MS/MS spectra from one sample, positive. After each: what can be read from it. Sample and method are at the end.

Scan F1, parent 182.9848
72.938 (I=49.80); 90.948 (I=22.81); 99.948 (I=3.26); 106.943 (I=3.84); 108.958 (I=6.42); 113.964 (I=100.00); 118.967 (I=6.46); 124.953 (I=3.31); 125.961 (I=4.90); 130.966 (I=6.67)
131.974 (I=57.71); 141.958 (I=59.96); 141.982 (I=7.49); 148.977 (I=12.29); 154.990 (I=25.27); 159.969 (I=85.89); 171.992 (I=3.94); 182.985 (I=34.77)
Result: Reads as inorganic or metal-containing ion. Confidence 0.80. RT 1052 s.

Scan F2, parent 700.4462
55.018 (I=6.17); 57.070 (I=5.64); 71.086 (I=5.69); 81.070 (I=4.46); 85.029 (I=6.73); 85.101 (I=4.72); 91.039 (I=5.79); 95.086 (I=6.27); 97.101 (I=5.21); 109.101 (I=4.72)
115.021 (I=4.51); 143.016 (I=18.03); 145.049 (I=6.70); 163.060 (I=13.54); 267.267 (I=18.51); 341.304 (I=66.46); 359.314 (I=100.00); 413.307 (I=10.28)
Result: Best ion formula, uncertain: C33H66NO14+. RT 1053 s.
Fragment ions: 55.018: C3H3O+; 57.070: C4H9+; 71.086: C5H11+; 81.070: C6H9+; 85.029: C4H5O2+; 85.101: C6H13+; 91.039: C3H7O3+; 95.086: C7H11+; 97.101: C7H13+; 109.101: C8H13+; 145.049: C6H9O4+; 163.060: C6H11O5+; 341.304: C21H41O3+; 359.314: C21H43O4+

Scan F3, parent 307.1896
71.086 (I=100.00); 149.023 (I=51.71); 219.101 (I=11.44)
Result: C18H27O4+; most likely C18H26O4 as [M+H]+. No structure assigned. Class: Benzene and substituted derivatives. Confidence 1.00. RT 1054 s.
Fragment ions: 71.086: C5H11+; 149.023: C8H5O3+; 219.101: C13H15O3+ (C5H12O lost)
Structure candidates for C18H26O4 [M+H]+, most likely first: Diisopentyl phthalate, CC(C)CCOC(=O)c1ccccc1C(=O)OCCC(C)C 0.08; Dipentyl phthalate, CCCCCOC(=O)c1ccccc1C(=O)OCCCCC 0.06; none of these 0.86

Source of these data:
Species: Solanum
Instrument: Q Exactive Plus
Preparation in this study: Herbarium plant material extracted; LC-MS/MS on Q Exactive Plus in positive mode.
Material: herbarium plant specimen
Method: positive mode, Q Exactive Plus
Study: RFA Herbarium Solanum samples 2018
